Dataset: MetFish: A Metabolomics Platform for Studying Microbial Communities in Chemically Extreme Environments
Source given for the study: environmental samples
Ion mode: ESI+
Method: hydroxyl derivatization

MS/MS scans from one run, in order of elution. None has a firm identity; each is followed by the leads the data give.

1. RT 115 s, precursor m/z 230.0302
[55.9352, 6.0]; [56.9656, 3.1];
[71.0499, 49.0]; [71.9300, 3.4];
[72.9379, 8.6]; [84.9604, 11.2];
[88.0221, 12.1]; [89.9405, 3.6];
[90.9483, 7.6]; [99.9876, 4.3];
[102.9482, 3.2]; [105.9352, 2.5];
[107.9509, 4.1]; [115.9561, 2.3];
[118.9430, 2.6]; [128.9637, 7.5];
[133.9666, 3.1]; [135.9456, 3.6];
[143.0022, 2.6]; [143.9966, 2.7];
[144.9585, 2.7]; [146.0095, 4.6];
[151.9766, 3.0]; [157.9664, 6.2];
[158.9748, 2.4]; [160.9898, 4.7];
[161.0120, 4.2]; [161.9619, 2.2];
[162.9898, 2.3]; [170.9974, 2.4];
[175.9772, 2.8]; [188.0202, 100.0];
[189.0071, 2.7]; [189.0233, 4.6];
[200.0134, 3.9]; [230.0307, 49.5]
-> Tentative formulas, best first: C8H8NO7+, score 0.38. Precursor loses C2H2O to 188.0202. Small ions: 71.0499 C4H7O+.

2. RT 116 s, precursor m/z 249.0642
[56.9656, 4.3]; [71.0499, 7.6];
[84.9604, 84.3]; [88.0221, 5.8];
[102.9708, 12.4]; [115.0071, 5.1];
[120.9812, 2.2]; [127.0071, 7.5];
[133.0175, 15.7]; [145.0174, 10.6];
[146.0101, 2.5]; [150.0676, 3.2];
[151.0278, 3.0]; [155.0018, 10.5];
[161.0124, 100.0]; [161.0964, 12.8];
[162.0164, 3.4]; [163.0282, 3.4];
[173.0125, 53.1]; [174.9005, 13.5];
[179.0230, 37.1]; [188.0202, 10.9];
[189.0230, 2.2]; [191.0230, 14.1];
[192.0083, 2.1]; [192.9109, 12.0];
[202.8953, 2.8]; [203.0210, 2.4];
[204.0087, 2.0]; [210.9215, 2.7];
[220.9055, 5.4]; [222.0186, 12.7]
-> Likely calcium adduct ion: CaC9H16NO3Na+. (p = 0.63)

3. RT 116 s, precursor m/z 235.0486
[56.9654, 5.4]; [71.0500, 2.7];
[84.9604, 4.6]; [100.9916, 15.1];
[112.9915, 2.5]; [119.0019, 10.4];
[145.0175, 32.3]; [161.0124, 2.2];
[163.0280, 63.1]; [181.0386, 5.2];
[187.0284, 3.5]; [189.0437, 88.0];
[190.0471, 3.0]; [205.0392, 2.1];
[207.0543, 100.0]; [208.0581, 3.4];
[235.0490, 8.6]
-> Reads as metal adduct ion. (p = 0.90)

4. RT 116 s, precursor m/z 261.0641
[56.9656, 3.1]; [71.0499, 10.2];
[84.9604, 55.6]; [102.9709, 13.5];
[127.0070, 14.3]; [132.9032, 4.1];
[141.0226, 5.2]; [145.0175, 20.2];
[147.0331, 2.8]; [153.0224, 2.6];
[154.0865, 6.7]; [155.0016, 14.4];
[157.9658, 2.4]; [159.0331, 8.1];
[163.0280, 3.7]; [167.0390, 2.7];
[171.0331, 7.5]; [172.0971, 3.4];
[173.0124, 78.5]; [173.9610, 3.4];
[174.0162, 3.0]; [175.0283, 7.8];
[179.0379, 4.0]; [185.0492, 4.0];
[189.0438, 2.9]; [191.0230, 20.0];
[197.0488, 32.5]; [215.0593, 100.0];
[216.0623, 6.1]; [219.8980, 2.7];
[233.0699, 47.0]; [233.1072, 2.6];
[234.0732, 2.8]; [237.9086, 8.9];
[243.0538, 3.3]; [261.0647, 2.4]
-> Reads as metal adduct ion. (p = 0.62)

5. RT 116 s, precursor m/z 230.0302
[55.9352, 5.8]; [56.9656, 3.3];
[71.0499, 46.9] C4H7O+ loss of C5H5NOS2; [71.9300, 4.1];
[72.9379, 6.8]; [84.9604, 8.7];
[88.0222, 11.8] C3H6NS+ loss of C6H6O2S; [89.9405, 3.8];
[90.9483, 7.9]; [99.9875, 3.5];
[102.9483, 3.0]; [105.9354, 2.2];
[107.9509, 3.1]; [115.9558, 2.7];
[118.9429, 2.3]; [127.0070, 2.3];
[128.9635, 6.7]; [133.9664, 3.1];
[135.9455, 3.8]; [143.0018, 2.7];
[144.9585, 2.9]; [145.0171, 2.8];
[146.0096, 4.3] C5H8NS2+ loss of C4H4O2; [146.9743, 2.1];
[151.9770, 3.0]; [157.9666, 5.3];
[158.9749, 2.4]; [160.9897, 6.2];
[161.0117, 3.1]; [161.9611, 2.1];
[171.9823, 2.1]; [175.9773, 2.4];
[188.0202, 100.0] C7H10NOS2+ loss of C2H2O; [189.0230, 3.9];
[200.0132, 3.6]; [230.0308, 52.7] C9H12NO2S2+ precursor
-> Ion formula probably C9H12NO2S2+. (p = 0.53).
Chance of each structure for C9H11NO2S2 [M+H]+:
  CC(=O)C(C(C)=O)=C1SCC(=S)N1C (in silico), p=0.13
  other, p=0.87

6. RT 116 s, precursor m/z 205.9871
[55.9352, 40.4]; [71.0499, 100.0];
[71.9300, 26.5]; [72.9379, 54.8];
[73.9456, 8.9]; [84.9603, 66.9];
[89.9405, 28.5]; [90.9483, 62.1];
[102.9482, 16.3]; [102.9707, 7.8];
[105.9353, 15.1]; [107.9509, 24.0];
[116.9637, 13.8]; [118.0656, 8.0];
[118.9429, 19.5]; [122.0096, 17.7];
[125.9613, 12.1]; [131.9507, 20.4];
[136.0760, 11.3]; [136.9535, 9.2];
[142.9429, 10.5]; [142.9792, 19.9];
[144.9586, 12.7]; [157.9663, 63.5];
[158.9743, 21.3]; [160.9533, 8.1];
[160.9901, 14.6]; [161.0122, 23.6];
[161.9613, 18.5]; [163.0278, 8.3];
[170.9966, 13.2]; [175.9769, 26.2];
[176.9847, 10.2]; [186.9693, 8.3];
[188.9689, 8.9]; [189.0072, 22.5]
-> Reads as inorganic or metal-containing ion. (p = 0.80)

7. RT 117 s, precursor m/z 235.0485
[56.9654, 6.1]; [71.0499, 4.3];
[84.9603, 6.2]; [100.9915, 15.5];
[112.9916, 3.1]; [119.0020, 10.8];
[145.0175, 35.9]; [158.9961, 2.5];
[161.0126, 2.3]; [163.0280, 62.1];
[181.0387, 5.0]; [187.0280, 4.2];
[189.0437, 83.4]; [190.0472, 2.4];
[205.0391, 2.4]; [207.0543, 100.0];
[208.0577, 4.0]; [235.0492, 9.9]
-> Reads as metal adduct ion. (p = 0.90)

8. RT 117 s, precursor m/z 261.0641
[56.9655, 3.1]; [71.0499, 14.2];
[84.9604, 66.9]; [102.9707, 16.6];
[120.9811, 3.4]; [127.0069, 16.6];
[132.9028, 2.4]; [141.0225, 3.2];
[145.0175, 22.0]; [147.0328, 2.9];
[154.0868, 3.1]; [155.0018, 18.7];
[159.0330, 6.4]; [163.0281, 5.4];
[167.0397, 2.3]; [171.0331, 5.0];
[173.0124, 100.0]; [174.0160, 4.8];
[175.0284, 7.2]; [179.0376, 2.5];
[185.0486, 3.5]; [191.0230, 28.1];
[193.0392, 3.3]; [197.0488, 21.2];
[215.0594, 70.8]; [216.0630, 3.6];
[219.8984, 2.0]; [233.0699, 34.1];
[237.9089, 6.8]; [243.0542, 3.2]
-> Likely calcium adduct ion: CaC9H17O6+. (p = 0.60)

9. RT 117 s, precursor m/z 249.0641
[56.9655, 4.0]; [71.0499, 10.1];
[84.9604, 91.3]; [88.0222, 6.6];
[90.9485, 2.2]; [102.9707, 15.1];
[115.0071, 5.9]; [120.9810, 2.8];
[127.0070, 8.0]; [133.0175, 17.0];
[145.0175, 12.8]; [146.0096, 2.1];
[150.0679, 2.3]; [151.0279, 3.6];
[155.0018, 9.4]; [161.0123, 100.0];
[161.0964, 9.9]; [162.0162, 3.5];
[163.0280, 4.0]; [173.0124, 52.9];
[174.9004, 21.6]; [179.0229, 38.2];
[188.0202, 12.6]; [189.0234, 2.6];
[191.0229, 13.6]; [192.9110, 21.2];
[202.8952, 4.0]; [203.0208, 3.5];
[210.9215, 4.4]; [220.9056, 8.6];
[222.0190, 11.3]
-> Likely calcium adduct ion: CaC9H16NO3Na+. (p = 0.63)

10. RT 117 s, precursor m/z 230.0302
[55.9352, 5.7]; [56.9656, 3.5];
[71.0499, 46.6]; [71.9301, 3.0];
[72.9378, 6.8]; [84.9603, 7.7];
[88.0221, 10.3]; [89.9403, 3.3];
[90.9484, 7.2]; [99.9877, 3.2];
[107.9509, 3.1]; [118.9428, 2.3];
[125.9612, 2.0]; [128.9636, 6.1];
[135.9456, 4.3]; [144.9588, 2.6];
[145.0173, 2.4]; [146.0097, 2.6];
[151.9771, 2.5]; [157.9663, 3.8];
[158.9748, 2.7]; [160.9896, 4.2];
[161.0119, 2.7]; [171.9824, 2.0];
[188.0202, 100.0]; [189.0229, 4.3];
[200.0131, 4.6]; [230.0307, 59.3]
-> Tentative formulas, best first: C8H8NO7+, score 0.26. Precursor loses C2H2O to 188.0202. Small ions: 71.0499 C4H7O+.

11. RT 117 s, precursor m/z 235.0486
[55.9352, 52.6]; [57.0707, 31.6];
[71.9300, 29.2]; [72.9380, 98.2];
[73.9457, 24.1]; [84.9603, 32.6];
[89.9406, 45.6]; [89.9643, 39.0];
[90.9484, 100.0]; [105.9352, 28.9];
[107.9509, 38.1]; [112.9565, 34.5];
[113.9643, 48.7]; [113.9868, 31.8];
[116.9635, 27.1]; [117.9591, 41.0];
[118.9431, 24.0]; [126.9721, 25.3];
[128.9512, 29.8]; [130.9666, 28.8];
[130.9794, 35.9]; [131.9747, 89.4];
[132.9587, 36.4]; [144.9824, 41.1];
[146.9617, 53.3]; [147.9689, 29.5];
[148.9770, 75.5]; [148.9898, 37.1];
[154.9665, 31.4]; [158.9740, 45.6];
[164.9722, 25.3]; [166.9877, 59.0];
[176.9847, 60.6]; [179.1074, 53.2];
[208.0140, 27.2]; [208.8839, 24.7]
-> Reads as inorganic or metal-containing ion. (p = 0.80)

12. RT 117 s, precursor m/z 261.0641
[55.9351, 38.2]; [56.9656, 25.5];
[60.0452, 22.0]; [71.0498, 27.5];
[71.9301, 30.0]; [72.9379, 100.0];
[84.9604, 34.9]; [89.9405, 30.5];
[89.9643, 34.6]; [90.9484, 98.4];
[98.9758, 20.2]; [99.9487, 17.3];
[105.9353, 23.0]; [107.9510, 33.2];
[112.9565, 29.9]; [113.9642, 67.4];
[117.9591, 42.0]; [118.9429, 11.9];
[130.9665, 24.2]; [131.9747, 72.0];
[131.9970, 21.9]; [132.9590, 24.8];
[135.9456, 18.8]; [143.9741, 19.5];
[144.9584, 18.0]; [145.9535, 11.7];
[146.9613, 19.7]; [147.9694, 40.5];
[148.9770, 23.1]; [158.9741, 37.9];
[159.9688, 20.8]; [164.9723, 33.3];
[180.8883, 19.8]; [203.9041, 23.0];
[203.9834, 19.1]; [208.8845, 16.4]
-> Likely iron adduct ion: FeC7H17N4O3+. (p = 0.87)

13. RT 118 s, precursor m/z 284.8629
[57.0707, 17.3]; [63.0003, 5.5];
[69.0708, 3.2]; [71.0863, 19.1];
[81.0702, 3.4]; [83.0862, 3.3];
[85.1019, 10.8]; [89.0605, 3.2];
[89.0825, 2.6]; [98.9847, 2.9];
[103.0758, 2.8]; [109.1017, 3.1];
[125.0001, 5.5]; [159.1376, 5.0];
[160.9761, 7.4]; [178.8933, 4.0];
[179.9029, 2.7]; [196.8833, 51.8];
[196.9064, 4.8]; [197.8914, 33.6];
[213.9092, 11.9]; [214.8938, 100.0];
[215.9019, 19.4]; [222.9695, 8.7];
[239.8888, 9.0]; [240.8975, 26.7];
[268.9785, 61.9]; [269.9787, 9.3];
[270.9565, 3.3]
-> Reads as inorganic or metal-containing ion. (p = 0.80)

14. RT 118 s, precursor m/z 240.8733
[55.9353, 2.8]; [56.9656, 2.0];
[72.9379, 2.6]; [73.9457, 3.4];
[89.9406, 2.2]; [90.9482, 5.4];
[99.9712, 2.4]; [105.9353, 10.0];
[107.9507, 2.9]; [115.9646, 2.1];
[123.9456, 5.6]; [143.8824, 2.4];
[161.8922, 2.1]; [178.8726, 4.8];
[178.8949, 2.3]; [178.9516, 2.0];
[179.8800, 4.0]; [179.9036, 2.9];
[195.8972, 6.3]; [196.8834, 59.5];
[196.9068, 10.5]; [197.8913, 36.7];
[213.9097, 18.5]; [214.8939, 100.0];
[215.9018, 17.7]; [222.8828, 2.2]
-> Reads as inorganic or metal-containing ion. (p = 0.65)

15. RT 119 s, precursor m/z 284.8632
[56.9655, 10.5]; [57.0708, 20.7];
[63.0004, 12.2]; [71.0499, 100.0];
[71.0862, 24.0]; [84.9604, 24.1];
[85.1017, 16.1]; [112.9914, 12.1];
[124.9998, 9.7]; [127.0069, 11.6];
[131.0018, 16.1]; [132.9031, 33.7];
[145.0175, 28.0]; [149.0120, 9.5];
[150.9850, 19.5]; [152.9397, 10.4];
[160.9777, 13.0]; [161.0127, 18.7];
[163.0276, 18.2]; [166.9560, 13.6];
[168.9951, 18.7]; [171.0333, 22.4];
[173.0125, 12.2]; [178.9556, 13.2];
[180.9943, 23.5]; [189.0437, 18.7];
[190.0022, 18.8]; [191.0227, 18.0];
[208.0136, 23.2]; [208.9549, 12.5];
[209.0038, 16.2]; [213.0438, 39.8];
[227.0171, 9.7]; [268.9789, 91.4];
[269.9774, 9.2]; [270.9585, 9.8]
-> Reads as inorganic or metal-containing ion. A better scan would help confirm this. (p = 0.78)

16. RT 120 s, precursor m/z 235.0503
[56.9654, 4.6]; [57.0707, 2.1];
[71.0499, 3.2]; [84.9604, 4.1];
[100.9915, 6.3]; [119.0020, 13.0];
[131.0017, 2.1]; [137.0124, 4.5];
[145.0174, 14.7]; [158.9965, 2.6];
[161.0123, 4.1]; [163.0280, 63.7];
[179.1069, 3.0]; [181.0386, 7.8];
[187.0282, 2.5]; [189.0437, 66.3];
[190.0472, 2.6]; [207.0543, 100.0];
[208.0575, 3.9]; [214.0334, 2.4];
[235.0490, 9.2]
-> Reads as metal adduct ion. (p = 0.90)
